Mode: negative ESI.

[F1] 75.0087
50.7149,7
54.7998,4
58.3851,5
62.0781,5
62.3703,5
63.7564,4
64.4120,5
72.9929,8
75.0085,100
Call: Ion formula probably C2H3O3-. Observed at 3.7 min. Collision energy 35.

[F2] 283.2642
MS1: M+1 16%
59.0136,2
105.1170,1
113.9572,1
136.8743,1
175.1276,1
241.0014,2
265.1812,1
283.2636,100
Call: C18H35O2-; most likely C18H36O2 as [M-H]-. No structure assigned. Observed at 3.7 min. Collision energy 35.

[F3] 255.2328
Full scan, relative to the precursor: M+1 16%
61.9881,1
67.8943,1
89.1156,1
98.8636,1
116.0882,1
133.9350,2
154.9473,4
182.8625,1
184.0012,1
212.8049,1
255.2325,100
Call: Ion formula probably C16H31O2-. Observed at 3.7 min. Collision energy 35.

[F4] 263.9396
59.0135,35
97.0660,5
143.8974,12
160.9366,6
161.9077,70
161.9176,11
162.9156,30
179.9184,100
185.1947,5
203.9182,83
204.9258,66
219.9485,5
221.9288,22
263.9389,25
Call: Reads as inorganic or metal-containing ion. Observed at 3.7 min. Collision energy 35.

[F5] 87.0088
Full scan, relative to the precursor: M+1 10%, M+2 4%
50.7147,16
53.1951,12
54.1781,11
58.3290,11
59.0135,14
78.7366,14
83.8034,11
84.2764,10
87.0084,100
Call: Composition C3H3O3-; not identified further. A better scan would help confirm this. Observed at 3.7 min. Collision energy 35.

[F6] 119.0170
59.0135,100 "C2H3O2- (loss of C2H4S)"
Call: C4H7O2S-; most likely C4H8O2S as [M-H]-. No structure assigned. The spectrum may be mixed. Observed at 3.7 min. Collision energy 35.
Structure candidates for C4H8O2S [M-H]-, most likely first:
3-(Methylthio)propionic acid, CSCCC(=O)O 0.21
2-sulfanylethyl acetate, CC(=O)OCCS 0.03
none of these 0.76

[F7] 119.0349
59.0135,100 "C2H3O2- (loss of C2H4O2)"
Call: Composition C4H7O4-; not identified further. A better scan would help confirm this. The spectrum may be mixed. Observed at 3.7 min. Collision energy 35.

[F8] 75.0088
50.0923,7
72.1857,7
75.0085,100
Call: Composition C2H3O3-; not identified further. A better scan would help confirm this. Observed at 3.8 min. Collision energy 35.

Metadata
Organism: Homo sapiens
MS platform: Thermo Orbitrap Fusion Lumos Tribrid
Sample metadata: method: HILIC negative mode; material: pre-infusion CD19 CAR-T cells; clinical group: leukemia; sample source: CAR-T cells; outcome: Long term responders
Dataset: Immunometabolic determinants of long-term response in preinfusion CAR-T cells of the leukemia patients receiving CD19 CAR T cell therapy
